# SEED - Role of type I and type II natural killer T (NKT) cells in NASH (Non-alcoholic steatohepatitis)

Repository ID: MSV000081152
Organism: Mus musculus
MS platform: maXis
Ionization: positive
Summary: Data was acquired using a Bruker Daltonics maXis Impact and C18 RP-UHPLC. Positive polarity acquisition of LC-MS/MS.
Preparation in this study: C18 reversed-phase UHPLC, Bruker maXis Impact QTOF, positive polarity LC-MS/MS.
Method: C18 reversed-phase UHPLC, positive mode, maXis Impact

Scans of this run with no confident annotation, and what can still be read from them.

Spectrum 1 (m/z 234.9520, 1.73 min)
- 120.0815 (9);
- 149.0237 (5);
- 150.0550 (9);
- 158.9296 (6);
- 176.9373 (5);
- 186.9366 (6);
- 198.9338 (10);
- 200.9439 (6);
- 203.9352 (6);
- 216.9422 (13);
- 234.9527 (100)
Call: Reads as inorganic or metal-containing ion. Confidence 0.80.

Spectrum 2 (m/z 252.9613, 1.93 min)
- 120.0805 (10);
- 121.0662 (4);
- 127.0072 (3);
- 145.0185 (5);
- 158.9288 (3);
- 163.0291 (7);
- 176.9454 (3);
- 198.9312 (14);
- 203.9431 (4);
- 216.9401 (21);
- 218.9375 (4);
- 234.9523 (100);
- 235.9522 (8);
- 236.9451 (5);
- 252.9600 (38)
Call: Reads as inorganic or metal-containing ion. Confidence 0.80.

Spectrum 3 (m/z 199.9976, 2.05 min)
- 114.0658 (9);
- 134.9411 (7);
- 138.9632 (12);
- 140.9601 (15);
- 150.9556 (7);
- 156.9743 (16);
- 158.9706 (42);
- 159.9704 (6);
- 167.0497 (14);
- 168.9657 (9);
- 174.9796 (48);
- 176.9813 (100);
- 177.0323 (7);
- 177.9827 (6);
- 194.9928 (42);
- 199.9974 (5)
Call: Reads as inorganic or metal-containing ion. Confidence 0.80.

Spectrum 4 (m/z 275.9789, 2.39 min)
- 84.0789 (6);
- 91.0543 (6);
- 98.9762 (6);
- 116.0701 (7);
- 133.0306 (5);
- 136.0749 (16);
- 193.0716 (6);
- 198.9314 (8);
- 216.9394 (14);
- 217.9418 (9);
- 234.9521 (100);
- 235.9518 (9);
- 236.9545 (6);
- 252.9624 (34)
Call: Reads as inorganic or metal-containing ion. Confidence 0.80.

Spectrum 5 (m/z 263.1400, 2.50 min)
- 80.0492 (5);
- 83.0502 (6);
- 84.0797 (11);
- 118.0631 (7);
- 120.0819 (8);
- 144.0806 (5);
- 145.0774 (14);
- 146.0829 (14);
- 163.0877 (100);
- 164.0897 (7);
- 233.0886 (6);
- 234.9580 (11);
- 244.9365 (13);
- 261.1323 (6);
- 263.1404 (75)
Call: Best ion formula, uncertain: C14H19N2O3+. Confidence 0.72.
Peak formulas, by exact mass: 80.0492 C5H6N+; 83.0502 C5H7O+; 120.0819 C8H10N+; 144.0806 C10H10N+; 145.0774 C9H9N2+; 146.0829 C6H12NO3+; 163.0877 C9H11N2O+; 263.1404 C14H19N2O3+ precursor

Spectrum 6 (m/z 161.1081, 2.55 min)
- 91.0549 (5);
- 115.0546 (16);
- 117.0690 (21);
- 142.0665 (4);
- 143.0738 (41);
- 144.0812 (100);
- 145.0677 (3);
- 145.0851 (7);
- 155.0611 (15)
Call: [M+H]+ of C10H12N2, probably Tryptamine, NCCc1c[nH]c2ccccc12. Confidence 0.83.
Chance of each structure for C10H12N2 [M+H]+: Tryptamine, NCCc1c[nH]c2ccccc12 0.83; not listed 0.17
Peak formulas, by exact mass: 91.0549 C7H7+ loss of C3H6N2; 115.0546 C9H7+ loss of CH6N2; 143.0738 C10H9N+•; 144.0812 C10H10N+ loss of NH3

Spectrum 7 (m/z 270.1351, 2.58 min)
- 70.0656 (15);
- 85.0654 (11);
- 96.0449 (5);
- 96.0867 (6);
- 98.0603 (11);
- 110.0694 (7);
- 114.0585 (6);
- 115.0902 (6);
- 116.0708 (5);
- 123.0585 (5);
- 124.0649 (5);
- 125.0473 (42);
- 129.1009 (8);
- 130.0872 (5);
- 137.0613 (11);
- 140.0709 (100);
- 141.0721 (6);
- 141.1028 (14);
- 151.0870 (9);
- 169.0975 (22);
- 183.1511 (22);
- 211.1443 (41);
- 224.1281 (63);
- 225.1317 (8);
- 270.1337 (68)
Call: Likely formula C13H19NO5 ([M+H]+, ion C13H20NO5+). A better scan would help confirm this. Confidence 0.87.
Peak formulas, by exact mass: 70.0656 C4H8N+; 85.0654 C5H9O+; 96.0449 C5H6NO+; 98.0603 C5H8NO+; 116.0708 C5H10NO2+; 125.0473 C6H7NO2+•; 130.0872 C6H12NO2+; 137.0613 C8H9O2+; 140.0709 C7H10NO2+; 224.1281 C12H18NO3+ loss of CH2O2; 270.1337 C13H20NO5+ precursor

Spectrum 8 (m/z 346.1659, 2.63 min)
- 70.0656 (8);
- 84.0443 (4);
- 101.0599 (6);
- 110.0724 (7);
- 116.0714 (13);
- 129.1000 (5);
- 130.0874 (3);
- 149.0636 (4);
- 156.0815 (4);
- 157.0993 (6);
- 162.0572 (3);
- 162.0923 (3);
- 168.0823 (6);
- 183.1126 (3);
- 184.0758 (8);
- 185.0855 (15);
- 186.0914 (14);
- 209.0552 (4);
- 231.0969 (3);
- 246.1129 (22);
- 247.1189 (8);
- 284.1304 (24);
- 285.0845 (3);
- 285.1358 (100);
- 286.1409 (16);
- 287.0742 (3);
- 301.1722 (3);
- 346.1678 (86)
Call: Fragments with one fitting formula: 116.0714 C5H10NO2+, 70.0656 C4H8N+.
